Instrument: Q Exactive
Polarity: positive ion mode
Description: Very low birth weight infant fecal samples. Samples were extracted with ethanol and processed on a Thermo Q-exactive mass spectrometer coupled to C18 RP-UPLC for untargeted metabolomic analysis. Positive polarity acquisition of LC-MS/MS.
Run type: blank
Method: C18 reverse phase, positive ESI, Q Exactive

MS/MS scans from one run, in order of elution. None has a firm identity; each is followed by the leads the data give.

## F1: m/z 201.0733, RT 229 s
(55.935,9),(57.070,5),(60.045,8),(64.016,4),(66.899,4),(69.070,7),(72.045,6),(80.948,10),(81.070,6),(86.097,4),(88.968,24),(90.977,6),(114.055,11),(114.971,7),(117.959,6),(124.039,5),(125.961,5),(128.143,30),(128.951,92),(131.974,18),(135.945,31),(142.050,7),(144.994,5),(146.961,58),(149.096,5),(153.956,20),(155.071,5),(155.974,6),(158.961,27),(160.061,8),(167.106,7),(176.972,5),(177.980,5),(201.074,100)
Reads as inorganic or metal-containing ion.

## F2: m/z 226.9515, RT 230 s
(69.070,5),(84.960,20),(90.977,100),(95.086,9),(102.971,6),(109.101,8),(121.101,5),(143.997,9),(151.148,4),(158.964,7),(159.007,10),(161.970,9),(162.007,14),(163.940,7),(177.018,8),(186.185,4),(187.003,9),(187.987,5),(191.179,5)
Reads as salt cluster ion (C3HO4F3Na3+).

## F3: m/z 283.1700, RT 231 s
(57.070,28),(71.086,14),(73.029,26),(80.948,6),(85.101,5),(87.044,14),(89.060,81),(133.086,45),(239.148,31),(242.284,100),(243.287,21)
Small ions: 133.086 C6H13O3+, 89.060 C4H9O2+, 87.044 C4H7O2+, 85.101 C6H13+, 73.029 C3H5O2+, 71.086 C5H11+, 57.070 C4H9+.

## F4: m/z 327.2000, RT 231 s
(59.050,8) C3H7O+,(73.029,19) C3H5O2+,(80.948,8),(87.044,10) C4H7O2+,(89.060,100) C4H9O2+,(95.016,6),(98.984,23),(109.101,5) C8H13+,(118.015,5),(133.086,57) C6H13O3+,(174.992,8),(177.112,9) C8H17O4+,(283.174,24) C12H27O7+ (C2H4O lost)
[M+H]+ of C14H30O8; best candidate, uncertain: heptaethylene glycol, OCCOCCOCCOCCOCCOCCOCCO.
Ranked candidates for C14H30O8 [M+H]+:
heptaethylene glycol, OCCOCCOCCOCCOCCOCCOCCO 58%
something else 42%

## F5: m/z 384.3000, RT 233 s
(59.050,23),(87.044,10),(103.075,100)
Small ions: 103.075 C5H11O2+, 87.044 C4H7O2+, 59.050 C3H7O+.

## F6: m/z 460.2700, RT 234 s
(56.011,5),(109.065,7) C7H9O+,(109.084,7),(113.060,7) C6H9O2+,(119.086,100) C9H11+,(133.065,87) C9H9O+,(135.080,16) C9H11O+,(281.137,12) C15H21O5+
Likely formula C26H34O6 ([M+NH4]+, ion C26H38NO6+).

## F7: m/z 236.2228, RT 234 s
(55.052,6),(55.055,40) C4H7+,(57.070,100) C4H9+,(73.907,7),(81.070,9) C6H9+,(87.044,15) C4H7O2+,(89.060,98),(95.085,15) C7H11+,(101.096,38) C6H13O+,(107.070,10) C4H11O3+,(107.086,9) C8H11+,(121.101,14) C9H13+,(137.097,10),(138.116,7),(145.122,40),(163.076,11),(170.957,10),(172.978,17),(177.055,8),(179.106,41),(219.196,19) C12H27O3+ (NH3 lost)
[M+NH4]+ of C12H26O3; best candidate, uncertain: 1-[2-(2-butoxyethoxy)ethoxy]butane, CCCCOCCOCCOCCCC. Likely class: Organooxygen compounds. This scan alone may not settle the call.
Ranked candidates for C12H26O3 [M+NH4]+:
1-[2-(2-butoxyethoxy)ethoxy]butane, CCCCOCCOCCOCCCC 70%
something else 30%

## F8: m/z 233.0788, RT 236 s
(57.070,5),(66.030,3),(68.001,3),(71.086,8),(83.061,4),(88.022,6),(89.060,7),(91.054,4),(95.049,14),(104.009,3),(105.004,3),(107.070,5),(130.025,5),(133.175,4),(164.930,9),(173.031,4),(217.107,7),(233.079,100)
Ion formula probably C11H14NaO4+.

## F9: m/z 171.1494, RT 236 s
(55.055,6) C4H7+,(72.045,37) C3H6NO+ (C6H13N lost),(83.086,12) C6H11+ (C3H8N2O lost),(88.953,18),(89.071,63) C3H9N2O+ (C6H10 lost),(100.112,29) C6H14N+ (C3H5NO lost),(106.963,5),(130.061,100),(130.966,6),(142.146,14),(148.977,13),(171.149,75) C9H19N2O+ (precursor)
Likely formula C9H18N2O ([M+H]+, ion C9H19N2O+).
Ranked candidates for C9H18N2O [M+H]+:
2-amino-N-cyclohexylpropanamide, CC(N)C(=O)NC1CCCCC1 25%
1-Cyclohexyl-3-ethylurea, CCNC(=O)NC1CCCCC1 12%
something else 63%

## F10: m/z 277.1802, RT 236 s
(57.070,55) C4H9+ (piece *C(C)(C)C),(80.948,19),(89.060,13),(90.977,5),(147.044,72) C9H7O2+ coumaroyl acylium,(148.047,5),(165.055,100) C9H9O3+,(166.058,11),(203.107,17) C13H15O2+ (C4H10O lost),(221.117,47) C13H17O3+ (piece *c1cc(C=CC(=O)O)cc(C(C)(C)C)c1O),(222.122,10),(235.170,19) C15H23O2+ (C2H2O lost),(277.179,15) C17H25O3+ (precursor)
Likely 3,5-Di-tert-butyl-4-hydroxycinnamic acid, (E)-, CC(C)(C)c1cc(C=CC(=O)O)cc(C(C)(C)C)c1O (C17H24O3, [M+H]+). Likely class: Cinnamic acids and derivatives.
Ranked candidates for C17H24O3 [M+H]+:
3,5-Di-tert-butyl-4-hydroxycinnamic acid, (E)-, CC(C)(C)c1cc(C=CC(=O)O)cc(C(C)(C)C)c1O 70%
6,8-ditert-butyl-2-hydroxy-2,3-dihydrochromen-4-one, CC(C)(C)c1cc2c(c(C(C)(C)C)c1)OC(O)CC2=O 4%
something else 26%

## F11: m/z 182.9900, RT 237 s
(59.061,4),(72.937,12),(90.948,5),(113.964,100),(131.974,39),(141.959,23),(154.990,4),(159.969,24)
Reads as inorganic or metal-containing ion.

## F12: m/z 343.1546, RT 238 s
(87.045,5) C4H7O2+,(89.060,15),(105.034,71) C7H5O+,(133.085,10),(163.075,100) C10H11O2+,(164.079,14),(327.202,5)
[M+H]+ of C20H22O5; best candidate, uncertain: Di(propylene glycol) dibenzoate, CC(COCC(C)OC(=O)c1ccccc1)OC(=O)c1ccccc1. Likely class: Benzene and substituted derivatives.
Ranked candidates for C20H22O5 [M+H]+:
Di(propylene glycol) dibenzoate, CC(COCC(C)OC(=O)c1ccccc1)OC(=O)c1ccccc1 60%
2-(2-benzoyloxypropoxy)propyl benzoate, CC(COC(=O)c1ccccc1)OCC(C)OC(=O)c1ccccc1 11%
3-(3-benzoyloxypropoxy)propyl benzoate, O=C(OCCCOCCCOC(=O)c1ccccc1)c1ccccc1 10%
2-(1-benzoyloxypropan-2-yloxy)propyl benzoate, CC(COC(=O)c1ccccc1)OC(C)COC(=O)c1ccccc1 9%
something else 10%

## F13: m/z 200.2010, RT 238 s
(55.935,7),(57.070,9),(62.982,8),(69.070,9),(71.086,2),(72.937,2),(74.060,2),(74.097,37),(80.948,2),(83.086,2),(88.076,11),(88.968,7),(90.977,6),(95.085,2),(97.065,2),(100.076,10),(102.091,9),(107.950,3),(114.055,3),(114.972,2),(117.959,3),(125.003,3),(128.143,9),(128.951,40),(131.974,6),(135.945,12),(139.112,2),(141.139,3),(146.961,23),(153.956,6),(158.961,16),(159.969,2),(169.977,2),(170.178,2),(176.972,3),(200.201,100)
Likely formula C12H25NO ([M+H]+, ion C12H26NO+).

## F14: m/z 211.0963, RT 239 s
(80.948,11),(87.044,13) C4H7O2+,(88.953,12),(89.060,6) C4H9O2+,(91.054,6) C7H7+,(105.034,58) C7H5O+,(149.060,100) C9H9O2+ (C2H6O2 lost),(150.065,19),(152.007,10),(168.077,39),(175.096,6)
[M+H]+ of C11H14O4; best candidate, uncertain: 2-(2-Hydroxyethoxy)ethyl benzoate, O=C(OCCOCCO)c1ccccc1. Likely class: Benzene and substituted derivatives.
Ranked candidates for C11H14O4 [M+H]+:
2-(2-Hydroxyethoxy)ethyl benzoate, O=C(OCCOCCO)c1ccccc1 56%
something else 44%

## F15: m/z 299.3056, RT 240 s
(87.044,9),(89.060,22),(133.086,9),(195.138,6),(282.279,100) C18H36NO+ (NH3 lost),(283.173,9),(283.281,20),(299.306,7) C18H39N2O+ (precursor)
Likely formula C18H38N2O ([M+H]+, ion C18H39N2O+).
Ranked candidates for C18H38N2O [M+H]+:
N-(2-aminoethyl)hexadecanamide, CCCCCCCCCCCCCCCC(=O)NCCN 27%
CCCCCCCCCCCCCCC(=O)NCCCN (in silico) 8%
something else 65%

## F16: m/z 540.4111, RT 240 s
(57.034,100) C3H5O+,(59.050,24) C3H7O+,(64.978,7),(81.070,6) C6H9+,(87.044,7) C4H7O2+,(95.026,5),(99.080,20) C6H11O+,(101.096,5) C6H13O+,(115.075,11) C6H11O2+,(140.068,5),(157.122,49) C9H17O2+,(189.780,5),(193.141,5),(299.055,5),(345.266,5),(372.743,6),(481.545,6)
Likely formula C27H54O9 ([M+NH4]+, ion C27H58NO9+). Likely class: Organooxygen compounds.
Ranked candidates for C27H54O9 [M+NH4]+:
C=CCOCC(C)OCC(C)OCC(C)OCC(C)OCC(C)OCC(C)OCC(C)OCC(C)O (in silico) 19%
C=CCOC(C)COC(C)COC(C)COC(C)COC(C)COC(C)COC(C)COC(C)CO (in silico) 3%
something else 78%
